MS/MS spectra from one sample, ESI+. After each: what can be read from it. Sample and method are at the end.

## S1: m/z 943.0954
mz:167.112 int:48 <C4H15N4O3+> | mz:208.988 int:40 | mz:241.087 int:46 | mz:389.105 int:38 | mz:425.081 int:45 | mz:447.067 int:845 | mz:447.217 int:57 | mz:448.068 int:196 | mz:449.062 int:433 | mz:449.173 int:46 | mz:450.057 int:79 | mz:451.065 int:89 | mz:478.277 int:41 | mz:483.042 int:969 | mz:484.044 int:146 | mz:485.041 int:999 | mz:485.121 int:34 | mz:486.040 int:88 | mz:486.932 int:36 | mz:487.037 int:217 | mz:488.031 int:32
Ion formula probably C40H46Cl6N4NaO4S2+. Confidence 0.80. Eluted at 7.4 min.

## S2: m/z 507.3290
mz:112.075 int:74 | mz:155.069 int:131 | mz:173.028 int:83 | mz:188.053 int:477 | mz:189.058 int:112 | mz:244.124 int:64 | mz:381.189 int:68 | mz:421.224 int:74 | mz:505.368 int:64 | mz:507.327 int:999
The ion is C29H47O7+. This scan alone may not settle the call. Eluted at 7.6 min.

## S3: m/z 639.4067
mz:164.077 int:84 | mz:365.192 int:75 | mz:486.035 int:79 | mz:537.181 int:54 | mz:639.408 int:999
Ion formula probably C33H60NaO10+. This ion alone may not settle the call. Eluted at 7.6 min.

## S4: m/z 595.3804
mz:243.120 int:38 | mz:331.227 int:40 <C19H32NaO3+> | mz:425.518 int:37 | mz:469.242 int:81 <C22H38NaO9+> | mz:509.270 int:33 <C25H42NaO9+ loss of C6H14> | mz:510.272 int:44 | mz:595.381 int:999 <precursor>
Tentatively CCCCCCCCCc1ccc(OCCOCCOCCOCCOCCOCCOCCOCCO)cc1 (C31H56O9, [M+Na]+). This ion alone may not settle the call. Confidence 0.56. Eluted at 7.7 min.

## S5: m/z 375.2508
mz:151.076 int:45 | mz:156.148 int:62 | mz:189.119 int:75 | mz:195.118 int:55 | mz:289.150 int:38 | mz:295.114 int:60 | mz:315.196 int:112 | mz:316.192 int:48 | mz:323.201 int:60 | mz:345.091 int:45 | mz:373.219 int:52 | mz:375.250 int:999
Ion formula probably C23H35O4+. This scan alone may not settle the call. Eluted at 7.9 min.

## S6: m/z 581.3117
mz:322.154 int:18 <C19H20N3O2+> | mz:407.226 int:23 | mz:421.238 int:105 | mz:422.249 int:30 | mz:435.251 int:19 | mz:436.278 int:16 <C30H34N3+> | mz:477.267 int:29 <C31H33N4O+> | mz:479.237 int:31 <C31H31N2O3+> | mz:480.243 int:22 <C34H30N3+> | mz:481.246 int:17 <C31H33N2O3+> | mz:493.259 int:35 <C31H33N4O2+ loss of C4H8O2> | mz:494.269 int:122 <C33H36NO3+ loss of C2H5N3O> | mz:495.272 int:78 <C31H35N4O2+ loss of C4H6O2> | mz:507.281 int:20 <C32H35N4O2+ loss of C3H6O2> | mz:508.281 int:18 <C34H38NO3+ loss of CH3N3O> | mz:509.287 int:27 <C32H37N4O2+ loss of C3H4O2> | mz:552.270 int:36 | mz:553.279 int:120 <C33H37N4O4+ loss of C2H4> | mz:554.284 int:51 | mz:555.290 int:29 <C33H39N4O4+ loss of C2H2> | mz:563.304 int:18 <C35H39N4O3+ loss of H2O> | mz:581.312 int:999 <precursor>
Likely formula C35H40N4O4 ([M+H]+, ion C35H41N4O4+). Confidence 0.79. Eluted at 8.4 min.

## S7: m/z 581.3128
mz:393.207 int:6 | mz:407.223 int:10 | mz:421.239 int:82 | mz:422.243 int:31 | mz:423.245 int:6 | mz:435.255 int:13 <C29H31N4+> | mz:436.259 int:10 | mz:465.227 int:10 <C29H29N4O2+> | mz:476.255 int:9 | mz:479.243 int:28 <C30H31N4O2+> | mz:480.245 int:8 | mz:493.258 int:30 <C31H33N4O2+ loss of C4H8O2> | mz:494.267 int:90 <C33H36NO3+ loss of C2H5N3O> | mz:495.271 int:30 | mz:496.275 int:7 | mz:507.272 int:22 <C32H35N4O2+ loss of C3H6O2> | mz:508.279 int:18 <C34H38NO3+ loss of CH3N3O> | mz:552.270 int:11 | mz:553.281 int:112 <C33H37N4O4+ loss of C2H4> | mz:554.283 int:48 | mz:555.281 int:8 | mz:581.313 int:999 <precursor>
Likely formula C35H40N4O4 ([M+H]+, ion C35H41N4O4+). Confidence 0.82. Eluted at 8.7 min.

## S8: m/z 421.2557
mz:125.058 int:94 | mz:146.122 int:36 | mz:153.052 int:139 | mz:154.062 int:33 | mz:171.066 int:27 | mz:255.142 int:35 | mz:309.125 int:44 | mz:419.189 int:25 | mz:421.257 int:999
Ion formula probably C25H35F2O3+. This scan alone may not settle the call. Eluted at 9.6 min.

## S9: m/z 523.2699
mz:179.070 int:40 <C10H11O3+> | mz:225.076 int:53 <C12H9N4O+> | mz:283.140 int:39 | mz:313.163 int:40 <C17H21N4O2+> | mz:407.222 int:62 <C27H27N4+> | mz:421.201 int:79 <C27H25N4O+> | mz:421.232 int:68 <C29H29N2O+> | mz:435.217 int:215 <C28H27N4O+ loss of C4H8O2> | mz:436.221 int:64 | mz:437.217 int:31 <C30H29O3+ loss of C2H6N4> | mz:450.241 int:154 <C31H32NO2+ loss of CH3N3O> | mz:451.252 int:62 <C29H31N4O+ loss of C3H4O2> | mz:463.243 int:49 <C31H31N2O2+ loss of CH4N2O> | mz:477.266 int:35 <C31H33N4O+ loss of CH2O2> | mz:478.263 int:29 | mz:480.245 int:30 | mz:495.272 int:62 <C31H35N4O2+ loss of CO> | mz:496.278 int:47 | mz:497.278 int:40 | mz:505.258 int:33 <C32H33N4O2+ loss of H2O> | mz:521.306 int:29 | mz:523.270 int:999 <precursor>
Likely formula C32H34N4O3 ([M+H]+, ion C32H35N4O3+). Confidence 0.83. Eluted at 10.1 min.

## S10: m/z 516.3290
mz:95.084 int:54 | mz:175.111 int:53 | mz:202.123 int:86 | mz:212.068 int:44 <C11H11NNaO2+> | mz:220.132 int:45 | mz:239.237 int:147 <C16H31O+> | mz:240.242 int:74 | mz:248.094 int:37 <C13H14NO4+> | mz:248.127 int:95 | mz:249.135 int:39 <C11H21O6+> | mz:257.247 int:89 <C16H33O2+> | mz:258.251 int:69 | mz:266.136 int:55 <C12H21NNaO4+> | mz:275.172 int:40 | mz:275.255 int:59 <C16H35O3+> | mz:276.261 int:41 | mz:301.209 int:42 | mz:344.183 int:79 <C18H27NNaO4+> | mz:400.255 int:37 | mz:456.303 int:62 <C26H43NNaO4+ loss of C2H4O2> | mz:514.444 int:52 | mz:516.329 int:999 <precursor>
Likely formula C28H47NO6 ([M+Na]+, ion C28H47NNaO6+). This scan alone may not settle the call. Confidence 0.76. Eluted at 10.1 min.

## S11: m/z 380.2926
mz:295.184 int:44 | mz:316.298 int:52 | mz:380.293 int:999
Ion formula probably C24H39NNaO+. This ion alone may not settle the call. Eluted at 10.1 min.

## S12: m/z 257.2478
mz:78.980 int:45 | mz:88.074 int:48 | mz:95.084 int:68 <C7H11+> | mz:103.075 int:181 <C5H11O2+> | mz:107.084 int:80 <C8H11+> | mz:111.080 int:57 <C7H11O+> | mz:117.090 int:140 <C6H13O2+> | mz:125.099 int:52 | mz:131.110 int:68 | mz:135.115 int:133 <C10H15+> | mz:139.117 int:64 | mz:153.125 int:65 | mz:159.139 int:109 <C9H19O2+ loss of C7H14> | mz:163.144 int:41 | mz:173.154 int:61 <C10H21O2+ loss of C6H12> | mz:177.168 int:41 | mz:181.161 int:38 | mz:187.170 int:56 <C11H23O2+ loss of C5H10> | mz:195.175 int:49 <C13H23O+ loss of C3H10O> | mz:201.181 int:50 | mz:216.210 int:57 | mz:257.248 int:999 <precursor>
Ion formula probably C16H33O2+. Confidence 0.80. Eluted at 10.2 min.
Structure candidates for C16H32O2 [M+H]+, most likely first: Methyl pentadecanoate, CCCCCCCCCCCCCCC(=O)OC, p=17%; something else, p=83%

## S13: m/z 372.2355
mz:91.053 int:78 <C7H7+> | mz:97.011 int:91 <C5H5S+> | mz:107.086 int:96 <C8H11+> | mz:131.083 int:90 | mz:146.100 int:80 <C7H16NS+> | mz:152.052 int:326 <C8H10NS+> | mz:153.058 int:196 | mz:164.049 int:139 | mz:178.067 int:275 | mz:179.075 int:111 | mz:190.071 int:81 | mz:192.083 int:132 <C11H14NS+> | mz:204.084 int:87 <C12H14NS+> | mz:206.098 int:84 <C12H16NS+> | mz:218.101 int:311 <C13H16NS+> | mz:219.100 int:75 | mz:230.098 int:84 <C14H16NS+> | mz:232.113 int:127 <C14H18NS+> | mz:272.145 int:144 <C17H22NS+> | mz:340.208 int:441 <C22H30NS+ loss of CH4O> | mz:341.212 int:137 | mz:372.235 int:999 <precursor>
Likely formula C23H33NOS ([M+H]+, ion C23H34NOS+). Confidence 0.77. Eluted at 10.4 min.
Structure candidates for C23H33NOS [M+H]+, most likely first: C=CCC(CCC(C)=CC=CCCC=Cc1csc(C2CC2C)n1)OC, p=44%; C=CCC(CCC(C)=CC=CCCC=Cc1nc(C2CC2C)cs1)OC, p=10%; something else, p=46%

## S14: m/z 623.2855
mz:228.134 int:66 <C10H18N3O3+> | mz:256.175 int:62 | mz:274.143 int:78 <C16H20NO3+> | mz:292.156 int:62 <C16H22NO4+> | mz:297.145 int:63 <C14H21N2O5+> | mz:320.147 int:99 | mz:338.161 int:90 <C17H24NO6+> | mz:435.208 int:73 | mz:436.222 int:65 | mz:464.208 int:73 | mz:477.228 int:126 <C30H29N4O2+> | mz:479.244 int:61 | mz:481.146 int:84 <C27H21N4O5+> | mz:481.203 int:63 <C31H29O5+> | mz:521.219 int:70 <C31H29N4O4+> | mz:535.246 int:81 | mz:536.229 int:71 | mz:550.257 int:605 <C35H36NO5+ loss of CH3N3O> | mz:551.256 int:277 <C34H35N2O5+ loss of C2H4N2O> | mz:552.267 int:90 | mz:605.284 int:117 | mz:623.287 int:999 <precursor>
Likely formula C36H38N4O6 ([M+H]+, ion C36H39N4O6+). Class: Tetrapyrroles and derivatives. This scan alone may not settle the call. Confidence 0.86. Eluted at 10.6 min.

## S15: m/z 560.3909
mz:133.060 int:99 | mz:151.076 int:241 <C9H11O2+> | mz:162.055 int:118 <C9H8NO2+> | mz:179.071 int:235 <C10H11O3+> | mz:181.123 int:126 <C11H17O2+> | mz:197.080 int:518 | mz:198.080 int:202 | mz:208.134 int:114 <C12H18NO2+> | mz:236.128 int:173 | mz:336.143 int:93 <C15H23NNaO6+> | mz:392.225 int:142 | mz:448.266 int:171 <C23H39NNaO6+> | mz:461.207 int:83 | mz:503.324 int:231 | mz:557.438 int:87 | mz:558.378 int:272 | mz:558.762 int:109 | mz:560.393 int:999 <precursor>
Ion formula probably C31H55NNaO6+. Confidence 0.59. Eluted at 11.1 min.

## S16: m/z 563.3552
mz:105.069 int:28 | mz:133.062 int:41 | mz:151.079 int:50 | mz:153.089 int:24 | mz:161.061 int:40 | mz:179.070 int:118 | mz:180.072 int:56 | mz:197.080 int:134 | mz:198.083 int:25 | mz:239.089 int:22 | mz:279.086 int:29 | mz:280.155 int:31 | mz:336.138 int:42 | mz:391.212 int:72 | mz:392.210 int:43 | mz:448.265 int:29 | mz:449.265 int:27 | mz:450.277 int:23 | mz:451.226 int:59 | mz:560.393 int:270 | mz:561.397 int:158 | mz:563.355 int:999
Ion formula probably C30H52NaO8+. Eluted at 11.1 min.

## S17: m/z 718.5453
mz:95.083 int:77 | mz:169.166 int:86 | mz:223.204 int:65 <C15H27O+> | mz:240.232 int:235 <C15H30NO+> | mz:254.281 int:74 | mz:266.284 int:358 <C18H36N+> | mz:284.294 int:648 <C18H38NO+> | mz:285.301 int:223 | mz:302.304 int:189 <C18H40NO2+> | mz:310.277 int:92 <C19H36NO2+> | mz:326.305 int:181 <C20H40NO2+> | mz:477.321 int:85 | mz:506.491 int:446 <C33H64NO2+> | mz:507.494 int:71 | mz:524.503 int:990 <C33H66NO3+> | mz:525.507 int:255 | mz:526.517 int:67 <C33H68NO3+> | mz:542.513 int:999 <C33H68NO4+> | mz:543.518 int:426 | mz:544.519 int:85 | mz:700.538 int:133 <C39H74NO9+ loss of H2O> | mz:718.542 int:874 <precursor>
Likely CCCCCCCCCCCCCCCC(O)C(COC1OC(C(=O)O)C(O)C(O)C1O)NC(=O)C(O)CCCCCCCCCCCCC or a close isomer (C39H75NO10, [M+H]+). Confidence 0.72. Eluted at 11.2 min.
Structure candidates for C39H75NO10 [M+H]+, most likely first: CCCCCCCCCCCCCCCC(O)C(COC1OC(C(=O)O)C(O)C(O)C1O)NC(=O)C(O)CCCCCCCCCCCCC, p=72%; something else, p=28%

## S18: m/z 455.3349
mz:125.056 int:71 | mz:153.055 int:999 <C8H9O3+> | mz:154.058 int:148 | mz:171.064 int:364 <C8H11O4+> | mz:172.067 int:128 | mz:283.189 int:376 <C16H27O4+> | mz:284.195 int:138 | mz:453.185 int:51
Ion formula probably C26H47O6+. This ion alone may not settle the call. Confidence 0.61. Eluted at 11.2 min.

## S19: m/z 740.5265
mz:98.997 int:88 | mz:132.102 int:72 <C6H14NO2+> | mz:163.076 int:71 <C10H11O2+> | mz:195.009 int:80 | mz:233.083 int:70 <C13H13O4+> | mz:305.097 int:93 | mz:360.145 int:103 | mz:362.167 int:56 | mz:438.398 int:70 <C27H52NO3+> | mz:478.320 int:65 | mz:485.922 int:71 | mz:491.346 int:60 | mz:509.318 int:55 | mz:564.490 int:242 | mz:565.503 int:106 | mz:685.477 int:88 | mz:714.499 int:57 | mz:737.450 int:94 | mz:737.568 int:83 | mz:738.472 int:86 | mz:738.546 int:55 | mz:740.525 int:999 <precursor>
[M+Na]+ of C39H75NO10; a weak lead is CCCCCCCCCCCCCCCC(O)C(COC1OC(C(=O)O)C(O)C(O)C1O)NC(=O)C(O)CCCCCCCCCCCCC or something close to it. Class: Sphingolipids. This ion alone may not settle the call. Confidence 0.70. Eluted at 11.2 min.

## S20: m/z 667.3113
mz:279.086 int:81 | mz:283.201 int:61 | mz:451.210 int:89 | mz:455.362 int:57 | mz:465.228 int:79 | mz:476.226 int:93 <C32H30NO3+> | mz:503.251 int:90 | mz:505.229 int:62 | mz:521.288 int:118 | mz:522.290 int:85 | mz:549.289 int:182 | mz:550.284 int:75 <C32H40NO7+> | mz:559.270 int:66 | mz:566.286 int:317 | mz:567.291 int:81 | mz:575.264 int:90 <C35H35N4O4+ loss of C3H8O3> | mz:576.272 int:60 | mz:593.272 int:144 <C35H37N4O5+ loss of C3H6O2> | mz:634.443 int:58 | mz:649.291 int:108 | mz:665.450 int:99 | mz:667.312 int:999 <precursor>
Likely formula C38H42N4O7 ([M+H]+, ion C38H43N4O7+). This scan alone may not settle the call. Confidence 0.81. Eluted at 11.2 min.
Structure candidates for C38H42N4O7 [M+H]+, most likely first: C=Cc1c(C)c2cc3nc(c4c5nc(cc6[nH]c(cc1[nH]2)c(C)c6CC)C(C)=C5C(=O)OC4(O)C(=O)OCC)C(CCC(=O)OCC)C3C, p=32%; COC(=O)CCC1=C(C)C2=NC1=CC1=NC(=Cc3[nH]c(c(=C(C)O)c3C)=CC3=NC(=C2)C(CCC(=O)OC)=C3C)C(C)=C1CCC(=O)OC, p=4%; CCOC(=O)CC(O)=c1c(C)c2[nH]c1=CC1=NC(=CC3=NC(=CC4=NC(=C2)C(C)=C4CCC(=O)OC)C(CCC(=O)OC)=C3C)C(C)=C1C, p=3%; something else, p=61%

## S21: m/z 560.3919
mz:163.112 int:39 <C11H15O+> | mz:179.067 int:30 <C8H12NaO3+> | mz:190.123 int:35 <C12H16NO+> | mz:197.080 int:27 | mz:208.132 int:43 | mz:218.117 int:50 | mz:234.114 int:20 <C13H16NO3+> | mz:236.127 int:80 | mz:237.132 int:26 | mz:252.130 int:20 | mz:254.138 int:41 | mz:276.124 int:26 | mz:305.172 int:70 | mz:306.178 int:29 | mz:334.124 int:26 <C15H21NNaO6+> | mz:388.244 int:128 <C21H35NNaO4+> | mz:389.244 int:27 | mz:448.270 int:32 <C23H39NNaO6+> | mz:449.272 int:25 | mz:500.370 int:58 <C29H51NNaO4+ loss of C2H4O2> | mz:558.375 int:180 | mz:560.392 int:999 <precursor>
Likely formula C31H55NO6 ([M+Na]+, ion C31H55NNaO6+). This scan alone may not settle the call. Confidence 0.72. Eluted at 11.3 min.

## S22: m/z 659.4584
mz:223.140 int:97 <C10H20N2NaO2+> | mz:241.186 int:71 <C11H26N2NaO2+> | mz:306.135 int:80 | mz:316.125 int:70 | mz:318.953 int:71 | mz:333.135 int:127 | mz:335.263 int:96 | mz:336.276 int:123 <C17H38NO5+> | mz:353.208 int:80 | mz:375.190 int:85 <C18H28N2NaO5+> | mz:392.273 int:70 <C21H39NNaO4+> | mz:403.243 int:111 | mz:417.268 int:97 | mz:463.272 int:100 | mz:465.334 int:85 | mz:498.834 int:71 | mz:547.337 int:179 <C28H48N2NaO7+> | mz:599.440 int:209 <C34H60N2NaO5+ loss of C2H4O2> | mz:600.435 int:159 | mz:656.600 int:99 | mz:657.461 int:117 | mz:659.458 int:999 <precursor>
Likely formula C36H64N2O7 ([M+Na]+, ion C36H64N2NaO7+). This scan alone may not settle the call. Confidence 0.76. Eluted at 11.4 min.

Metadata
Sample origin: Cyanobacteria
Instrument: maXis
Preparation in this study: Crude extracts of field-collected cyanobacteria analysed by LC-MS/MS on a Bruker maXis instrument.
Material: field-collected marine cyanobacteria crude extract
Method: maXis LC-MS/MS
Project: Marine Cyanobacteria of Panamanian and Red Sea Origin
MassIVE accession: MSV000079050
